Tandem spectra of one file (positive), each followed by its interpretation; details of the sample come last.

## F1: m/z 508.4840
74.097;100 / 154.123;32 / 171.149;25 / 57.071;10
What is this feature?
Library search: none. Ranked ion formulas (unconfirmed): C31H62N3O2+ (score 0.52, explains 71%). Top candidate: [M+H]+ of C31H61N3O2. If C31H62N3O2+: main product ions: 171.149 C9H19N2O+, 154.123 C9H16NO+, 74.097 C4H12N+, 57.071 C4H9+. Elutes at 661 s.

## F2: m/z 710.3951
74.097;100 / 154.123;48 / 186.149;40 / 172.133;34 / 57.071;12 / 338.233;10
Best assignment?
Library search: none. Ranked ion formulas (unconfirmed): C33H60NO15+ (score 0.60, explains 66%); C46H52N3O4+ (score 0.13, explains 66%). If C33H60NO15+: peaks explained: 338.233 C19H32NO4+, 186.149 C10H20NO2+, 172.133 C9H18NO2+, 154.123 C9H16NO+, 57.071 C4H9+. Elutes at 662 s.

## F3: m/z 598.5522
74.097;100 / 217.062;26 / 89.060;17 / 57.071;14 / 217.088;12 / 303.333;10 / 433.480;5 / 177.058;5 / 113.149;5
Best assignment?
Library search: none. No confident formula. Low-mass fragments fit 89.060 C4H9O2+, 74.097 C4H12N+. Often a marker: 89.060 (polyethylene glycol unit); isomers are possible. Elutes at 662 s.

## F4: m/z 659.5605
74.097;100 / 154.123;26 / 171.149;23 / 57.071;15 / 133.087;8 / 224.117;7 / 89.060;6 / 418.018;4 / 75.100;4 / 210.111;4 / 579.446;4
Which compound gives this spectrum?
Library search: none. No confident formula. Low-mass fragments fit 171.149 C9H19N2O+, 154.123 C9H16NO+, 133.087 C6H13O3+, 89.060 C4H9O2+, 74.097 C4H12N+. Elutes at 663 s.

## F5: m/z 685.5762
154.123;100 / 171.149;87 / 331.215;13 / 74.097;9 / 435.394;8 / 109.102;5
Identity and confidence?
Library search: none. No confident formula. Low-mass fragments fit 171.149 C9H19N2O+, 154.123 C9H16NO+, 74.097 C4H12N+. Elutes at 664 s.

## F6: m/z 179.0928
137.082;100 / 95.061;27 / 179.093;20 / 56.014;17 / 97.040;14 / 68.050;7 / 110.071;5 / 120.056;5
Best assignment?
Ion C8H11N4O+, likely [M+H]+ of C8H10N4O; structure open. Elutes at 665 s.
Annotated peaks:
- 56.014 = C2H2NO+ (loss of C6H9N3)
- 68.050 = C4H6N+ (loss of C4H5N3O)
- 95.061 = C5H7N2+ (loss of C3H4N2O)
- 97.040 = C4H5N2O+ (loss of C4H6N2)
- 110.071 = C5H8N3+ (loss of C3H3NO)
- 120.056 = C6H6N3+ (loss of C2H5NO)
- 137.082 = C6H9N4+ (loss of C2H2O)
- 179.093 = C8H11N4O+ precursor

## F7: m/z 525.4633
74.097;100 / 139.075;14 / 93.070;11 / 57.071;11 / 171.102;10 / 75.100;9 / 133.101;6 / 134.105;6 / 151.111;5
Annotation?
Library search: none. Ranked ion formulas (unconfirmed): C31H61N2O4+ (score 0.31, explains 50%). Low-mass fragments fit 171.102 C9H15O3+, 93.070 C7H9+, 74.097 C4H12N+. Elutes at 667 s.

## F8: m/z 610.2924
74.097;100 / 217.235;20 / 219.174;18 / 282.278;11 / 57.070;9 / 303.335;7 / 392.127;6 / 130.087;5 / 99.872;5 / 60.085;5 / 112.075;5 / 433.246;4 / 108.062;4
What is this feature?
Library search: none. No confident formula. Low-mass fragments fit 74.097 C4H12N+, 57.070 C4H9+. Elutes at 668 s.

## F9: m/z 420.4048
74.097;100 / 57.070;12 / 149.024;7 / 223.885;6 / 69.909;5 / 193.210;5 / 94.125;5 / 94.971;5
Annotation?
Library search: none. No confident formula. Low-mass fragments fit 74.097 C4H12N+, 57.070 C4H9+. Elutes at 670 s.

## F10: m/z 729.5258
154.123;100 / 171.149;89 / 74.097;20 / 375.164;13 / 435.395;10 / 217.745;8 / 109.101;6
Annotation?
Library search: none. Ranked ion formulas (unconfirmed): C39H73N2O10+ (score 0.32, explains 72%). Low-mass fragments fit 171.149 C9H19N2O+, 154.123 C9H16NO+, 109.101 C8H13+, 74.097 C4H12N+. Elutes at 670 s.

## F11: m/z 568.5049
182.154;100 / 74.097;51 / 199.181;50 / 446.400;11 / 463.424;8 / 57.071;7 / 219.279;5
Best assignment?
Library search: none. Ranked ion formulas (unconfirmed): C33H66N3O4+ (score 0.23, explains 58%). Low-mass fragments fit 74.097 C4H12N+. Elutes at 670 s.

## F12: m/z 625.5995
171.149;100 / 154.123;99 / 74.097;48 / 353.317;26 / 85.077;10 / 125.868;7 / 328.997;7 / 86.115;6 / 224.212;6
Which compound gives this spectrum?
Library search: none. No confident formula. Low-mass fragments fit 154.123 C9H16NO+, 85.077 C4H9N2+, 74.097 C4H12N+. Elutes at 671 s.

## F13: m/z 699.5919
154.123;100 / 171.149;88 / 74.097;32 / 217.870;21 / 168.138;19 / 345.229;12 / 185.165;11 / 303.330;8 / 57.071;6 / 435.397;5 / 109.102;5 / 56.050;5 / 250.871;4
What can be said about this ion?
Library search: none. No confident formula. Low-mass fragments fit 154.123 C9H16NO+, 109.102 C8H13+, 74.097 C4H12N+. Elutes at 672 s.

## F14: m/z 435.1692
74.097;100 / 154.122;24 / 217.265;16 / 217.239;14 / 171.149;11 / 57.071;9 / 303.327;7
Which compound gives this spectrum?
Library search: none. No confident formula. Low-mass fragments fit 171.149 C9H19N2O+, 74.097 C4H12N+. Elutes at 672 s.

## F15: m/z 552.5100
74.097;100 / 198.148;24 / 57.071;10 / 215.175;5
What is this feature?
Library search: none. Ranked ion formulas (unconfirmed): C33H66N3O3+ (score 0.11, explains 48%). Low-mass fragments fit 74.097 C4H12N+. Elutes at 672 s.

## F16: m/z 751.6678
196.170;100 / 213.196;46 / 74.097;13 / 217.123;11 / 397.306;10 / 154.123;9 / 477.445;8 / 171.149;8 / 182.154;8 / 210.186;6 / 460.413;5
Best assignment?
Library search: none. No confident formula. Low-mass fragments fit 154.123 C9H16NO+, 74.097 C4H12N+. Elutes at 674 s.

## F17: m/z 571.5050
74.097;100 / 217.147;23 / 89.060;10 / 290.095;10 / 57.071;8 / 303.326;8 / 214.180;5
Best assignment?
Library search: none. Ranked ion formulas (unconfirmed): C33H67N2O5+ (score 0.69, explains 65%). If C33H67N2O5+: main product ions: 74.097 C4H12N+, 57.071 C4H9+. Elutes at 675 s.

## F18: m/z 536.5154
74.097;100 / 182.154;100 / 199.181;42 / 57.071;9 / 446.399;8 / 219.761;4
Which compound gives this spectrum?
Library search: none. Ranked ion formulas (unconfirmed): C33H66N3O2+ (score 0.52, explains 58%). If C33H66N3O2+: fragments: 199.181 C11H23N2O+, 182.154 C11H20NO+, 74.097 C4H12N+, 57.071 C4H9+. Elutes at 675 s.

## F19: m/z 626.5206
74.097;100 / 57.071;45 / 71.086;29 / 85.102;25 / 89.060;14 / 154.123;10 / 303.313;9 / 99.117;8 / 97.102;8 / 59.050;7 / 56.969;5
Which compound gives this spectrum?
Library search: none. No confident formula. Low-mass fragments fit 154.123 C9H16NO+, 99.117 C7H15+, 97.102 C7H13+, 89.060 C4H9O2+, 85.102 C6H13+, 74.097 C4H12N+. Elutes at 675 s.

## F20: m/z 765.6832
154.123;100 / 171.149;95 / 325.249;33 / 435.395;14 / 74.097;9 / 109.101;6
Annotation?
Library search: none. No confident formula. Low-mass fragments fit 171.149 C9H19N2O+, 154.123 C9H16NO+, 109.101 C8H13+, 74.097 C4H12N+. Elutes at 678 s.

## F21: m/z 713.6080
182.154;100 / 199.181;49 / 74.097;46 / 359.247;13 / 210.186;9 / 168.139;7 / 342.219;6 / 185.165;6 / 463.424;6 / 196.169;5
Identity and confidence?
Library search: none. No confident formula. Low-mass fragments fit 168.139 C10H18NO+, 74.097 C4H12N+. Elutes at 679 s.

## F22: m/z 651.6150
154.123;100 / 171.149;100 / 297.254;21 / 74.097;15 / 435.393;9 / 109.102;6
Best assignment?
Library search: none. No confident formula. Low-mass fragments fit 154.123 C9H16NO+, 109.102 C8H13+, 74.097 C4H12N+. Elutes at 679 s.

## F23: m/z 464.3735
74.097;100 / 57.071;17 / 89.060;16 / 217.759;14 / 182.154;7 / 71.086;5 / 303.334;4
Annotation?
Ion formula probably C28H50NO4+. Elutes at 683 s.
Annotated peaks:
- 57.071 = C4H9+
- 71.086 = C5H11+
- 182.154 = C11H20NO+

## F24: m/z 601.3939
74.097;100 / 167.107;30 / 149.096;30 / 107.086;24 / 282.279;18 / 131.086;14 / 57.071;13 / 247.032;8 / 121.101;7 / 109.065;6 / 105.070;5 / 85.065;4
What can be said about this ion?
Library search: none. No confident formula. Low-mass fragments fit 149.096 C10H13O+, 131.086 C10H11+, 121.101 C9H13+, 109.065 C7H9O+, 107.086 C8H11+, 74.097 C4H12N+. Elutes at 684 s.

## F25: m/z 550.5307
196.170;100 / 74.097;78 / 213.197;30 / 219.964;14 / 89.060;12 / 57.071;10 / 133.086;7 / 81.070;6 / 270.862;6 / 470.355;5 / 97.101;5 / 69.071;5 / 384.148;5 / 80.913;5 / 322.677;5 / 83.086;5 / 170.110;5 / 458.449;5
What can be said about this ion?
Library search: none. Ranked ion formulas (unconfirmed): C34H68N3O2+ (score 0.43, explains 61%). Low-mass fragments fit 133.086 C6H13O3+, 97.101 C7H13+, 89.060 C4H9O2+, 81.070 C6H9+, 74.097 C4H12N+, 69.071 C5H9+. Elutes at 685 s.

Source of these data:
Mass spectrometer: Q Exactive HF
Method: LC-MS/MS positive mode, Q Exactive HF
Run type: blank
Project: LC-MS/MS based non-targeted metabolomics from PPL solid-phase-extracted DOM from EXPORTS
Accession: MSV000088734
